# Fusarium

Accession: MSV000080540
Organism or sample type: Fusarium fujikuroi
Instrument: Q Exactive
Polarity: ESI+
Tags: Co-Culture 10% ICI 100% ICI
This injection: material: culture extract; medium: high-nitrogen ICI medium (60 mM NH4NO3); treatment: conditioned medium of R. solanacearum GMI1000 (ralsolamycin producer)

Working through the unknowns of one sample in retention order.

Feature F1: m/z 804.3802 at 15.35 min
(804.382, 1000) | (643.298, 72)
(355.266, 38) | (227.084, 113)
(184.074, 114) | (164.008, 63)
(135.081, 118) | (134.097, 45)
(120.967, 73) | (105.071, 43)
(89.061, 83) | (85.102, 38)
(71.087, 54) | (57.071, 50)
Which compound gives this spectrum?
By mass alone: 135.081 C9H11O+, 134.097 C9H12N+, 105.071 C8H9+, 89.061 C4H9O2+, 85.102 C6H13+. Commonly read as 89.061 (polyethylene glycol unit), though other structures fit. No confident formula. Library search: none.

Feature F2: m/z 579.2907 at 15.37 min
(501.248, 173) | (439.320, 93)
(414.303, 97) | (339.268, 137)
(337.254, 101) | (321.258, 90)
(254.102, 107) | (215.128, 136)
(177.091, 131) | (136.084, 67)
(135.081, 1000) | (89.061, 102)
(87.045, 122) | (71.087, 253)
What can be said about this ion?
By mass alone: 135.081 C9H11O+, 89.061 C4H9O2+, 87.045 C4H7O2+. Tentative formulas, best first: C29H43N2O10+, score 0.18. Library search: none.

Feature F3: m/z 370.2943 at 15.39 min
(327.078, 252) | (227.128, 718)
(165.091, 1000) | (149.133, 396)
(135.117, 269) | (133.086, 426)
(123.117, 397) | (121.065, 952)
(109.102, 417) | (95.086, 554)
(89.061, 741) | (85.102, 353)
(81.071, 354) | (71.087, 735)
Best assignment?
Likely formula C21H36O4 ([M+NH4]+, ion C21H40NO4+). This scan alone may not settle the call. Confidence 0.84.
Assigned peaks: m/z 71.087 C5H11+ | m/z 81.071 C6H9+ | m/z 85.102 C6H13+ | m/z 95.086 C7H11+ | m/z 109.102 C8H13+ | m/z 121.065 C8H9O+ | m/z 123.117 C9H15+ | m/z 135.117 C10H15+ | m/z 149.133 C11H17+ | m/z 165.091 C10H13O2+ | m/z 227.128 C12H19O4+ (loss of C9H21N)

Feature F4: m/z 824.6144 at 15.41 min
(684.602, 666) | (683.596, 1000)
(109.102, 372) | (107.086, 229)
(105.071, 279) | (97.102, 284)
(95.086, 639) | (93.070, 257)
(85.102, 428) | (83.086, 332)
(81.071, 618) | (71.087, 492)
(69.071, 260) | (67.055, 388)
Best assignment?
The ion is C47H87NO8P+. Class: Glycerophospholipids. Confidence 0.99.
Assigned peaks: m/z 67.055 C5H7+ | m/z 69.071 C5H9+ | m/z 71.087 C5H11+ | m/z 81.071 C6H9+ | m/z 83.086 C6H11+ | m/z 85.102 C6H13+ | m/z 93.070 C7H9+ | m/z 95.086 C7H11+ | m/z 97.102 C7H13+ | m/z 105.071 C8H9+ | m/z 107.086 C8H11+ | m/z 109.102 C8H13+

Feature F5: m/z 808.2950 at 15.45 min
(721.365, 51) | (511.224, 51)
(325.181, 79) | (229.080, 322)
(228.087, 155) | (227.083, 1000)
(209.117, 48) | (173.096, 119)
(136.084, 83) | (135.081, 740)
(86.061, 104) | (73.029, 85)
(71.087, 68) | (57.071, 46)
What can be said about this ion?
By mass alone: 135.081 C9H11O+, 86.061 C4H8NO+, 73.029 C3H5O2+. No confident formula. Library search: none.

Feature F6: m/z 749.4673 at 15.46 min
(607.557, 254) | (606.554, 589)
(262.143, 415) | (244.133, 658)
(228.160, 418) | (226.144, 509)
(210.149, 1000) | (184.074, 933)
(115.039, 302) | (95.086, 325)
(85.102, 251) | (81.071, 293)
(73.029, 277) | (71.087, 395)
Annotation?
By mass alone: 115.039 C5H7O3+, 95.086 C7H11+, 85.102 C6H13+, 81.071 C6H9+. No confident formula. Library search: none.

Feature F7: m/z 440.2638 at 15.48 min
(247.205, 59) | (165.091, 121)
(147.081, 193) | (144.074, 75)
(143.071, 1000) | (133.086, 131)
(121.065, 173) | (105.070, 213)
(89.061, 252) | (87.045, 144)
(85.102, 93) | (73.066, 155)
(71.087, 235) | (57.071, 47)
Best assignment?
Best ion formula, uncertain: C23H38NO7+. Confidence 0.65.
Assigned peaks: m/z 57.071 C4H9+ | m/z 71.087 C5H11+ | m/z 73.066 C4H9O+ | m/z 85.102 C6H13+ | m/z 87.045 C4H7O2+ | m/z 89.061 C4H9O2+ | m/z 105.070 C8H9+ | m/z 121.065 C8H9O+ | m/z 133.086 C6H13O3+ | m/z 147.081 C10H11O+ | m/z 165.091 C10H13O2+

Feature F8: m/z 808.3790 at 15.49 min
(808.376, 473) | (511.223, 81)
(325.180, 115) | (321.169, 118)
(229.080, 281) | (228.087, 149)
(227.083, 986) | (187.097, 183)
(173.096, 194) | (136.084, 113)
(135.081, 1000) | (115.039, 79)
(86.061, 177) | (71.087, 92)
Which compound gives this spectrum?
By mass alone: 135.081 C9H11O+, 115.039 C5H7O3+, 86.061 C4H8NO+. No confident formula. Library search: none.
